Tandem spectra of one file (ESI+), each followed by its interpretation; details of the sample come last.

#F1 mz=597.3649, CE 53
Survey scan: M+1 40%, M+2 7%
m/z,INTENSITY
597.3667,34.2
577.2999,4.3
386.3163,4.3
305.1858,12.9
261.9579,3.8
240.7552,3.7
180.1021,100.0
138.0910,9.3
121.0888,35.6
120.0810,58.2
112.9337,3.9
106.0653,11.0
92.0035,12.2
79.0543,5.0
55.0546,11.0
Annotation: Small ions: 120.0810 C8H10N+, 106.0653 C7H8N+, 55.0546 C4H7+. Ranked ion formulas (unconfirmed): C33H49N4O6+ (72% of fragment height). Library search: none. tR 1.4 min.

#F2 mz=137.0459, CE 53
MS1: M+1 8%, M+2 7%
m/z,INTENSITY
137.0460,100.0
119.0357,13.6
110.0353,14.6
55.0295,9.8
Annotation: Losses from the precursor: H2O to 119.0357, HCN to 110.0353. [M+H]+ of C5H4N4O; a weak lead is Allopurinol, Oc1ncnc2n[nH]cc12 or something close to it. tR 1.4 min.
Structure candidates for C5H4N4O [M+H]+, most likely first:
48% Allopurinol, Oc1ncnc2n[nH]cc12
3% Hypoxanthine, Oc1ncnc2nc[nH]c12
49% none of these

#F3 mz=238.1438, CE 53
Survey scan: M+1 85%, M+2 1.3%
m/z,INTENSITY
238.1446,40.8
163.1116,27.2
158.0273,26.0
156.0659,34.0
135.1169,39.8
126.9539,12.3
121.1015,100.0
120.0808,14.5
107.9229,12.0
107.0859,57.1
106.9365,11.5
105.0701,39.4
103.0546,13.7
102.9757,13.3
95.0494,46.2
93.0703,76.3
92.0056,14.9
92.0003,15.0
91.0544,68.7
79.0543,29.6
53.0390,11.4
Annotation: Losses from the precursor: C2H5NO2 to 163.1116. Small ions: 121.1015 C9H13+, 107.0859 C8H11+, 95.0494 C6H7O+, 93.0703 C7H9+, 91.0544 C7H7+. Formula: undetermined. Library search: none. tR 1.5 min.

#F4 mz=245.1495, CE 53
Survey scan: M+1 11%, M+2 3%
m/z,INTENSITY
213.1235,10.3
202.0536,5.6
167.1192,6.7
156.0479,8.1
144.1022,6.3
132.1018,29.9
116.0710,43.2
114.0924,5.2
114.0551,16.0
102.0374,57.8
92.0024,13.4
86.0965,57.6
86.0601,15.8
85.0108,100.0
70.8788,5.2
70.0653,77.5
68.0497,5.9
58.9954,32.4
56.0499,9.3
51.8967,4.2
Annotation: Losses from the precursor: CH4O to 213.1235. Likely formula C11H20N2O4 ([M+H]+, ion C11H21N2O4+). Likely class: Carboxylic acids and derivatives. tR 1.5 min.

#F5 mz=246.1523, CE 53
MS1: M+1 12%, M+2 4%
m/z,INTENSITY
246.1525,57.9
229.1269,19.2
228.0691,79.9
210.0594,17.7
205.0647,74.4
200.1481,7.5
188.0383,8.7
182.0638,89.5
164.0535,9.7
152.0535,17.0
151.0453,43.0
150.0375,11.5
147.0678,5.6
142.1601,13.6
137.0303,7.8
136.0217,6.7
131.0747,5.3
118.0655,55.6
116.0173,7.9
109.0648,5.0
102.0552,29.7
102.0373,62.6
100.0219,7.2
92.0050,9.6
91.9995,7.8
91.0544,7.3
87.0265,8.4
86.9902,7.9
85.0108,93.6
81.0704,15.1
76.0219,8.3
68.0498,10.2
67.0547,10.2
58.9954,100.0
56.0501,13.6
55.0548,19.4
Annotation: Losses from the precursor: NH3 to 229.1269. Tentatively 2-octyl-1,3-thiazolidine-4-carboxylic acid, CCCCCCCCC1NC(C(=O)O)CS1 (C12H23NO2S, [M+H]+). tR 1.6 min.
Structure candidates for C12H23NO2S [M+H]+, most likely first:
56% 2-octyl-1,3-thiazolidine-4-carboxylic acid, CCCCCCCCC1NC(C(=O)O)CS1
44% none of these

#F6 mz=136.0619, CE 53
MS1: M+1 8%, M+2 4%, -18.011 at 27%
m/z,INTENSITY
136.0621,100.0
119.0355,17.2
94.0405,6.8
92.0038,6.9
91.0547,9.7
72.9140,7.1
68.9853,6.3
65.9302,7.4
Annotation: Losses from the precursor: NH3 to 119.0355. The ion is C5H6N5+. tR 2.1 min.

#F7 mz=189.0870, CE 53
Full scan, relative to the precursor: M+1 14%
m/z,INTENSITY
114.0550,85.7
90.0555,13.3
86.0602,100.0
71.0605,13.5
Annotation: Losses from the precursor: C2H5NO2 to 114.0550. Likely formula C7H12N2O4 ([M+H]+, ion C7H13N2O4+). Likely class: Carboxylic acids and derivatives. tR 2.6 min.

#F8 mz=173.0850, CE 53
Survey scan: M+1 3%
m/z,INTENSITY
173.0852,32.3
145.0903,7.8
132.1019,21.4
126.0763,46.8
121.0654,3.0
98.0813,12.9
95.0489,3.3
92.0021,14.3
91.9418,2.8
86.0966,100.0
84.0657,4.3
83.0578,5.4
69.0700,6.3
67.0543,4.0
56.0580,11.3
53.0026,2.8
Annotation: Small ions: 86.0966 C5H12N+, 69.0700 C5H9+. Formula: undetermined. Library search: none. tR 2.6 min.

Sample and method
Instrument: Thermo Q Exactive Orbitrap
Run type: pooled QC
Sample metadata: chromatography: HILIC; Merck SeQuant ZIC-HILIC (150 x 2.1 mm, 5 µm); sample source: Quality Control; material: Duodenum; treatment group: Quality Control
Study: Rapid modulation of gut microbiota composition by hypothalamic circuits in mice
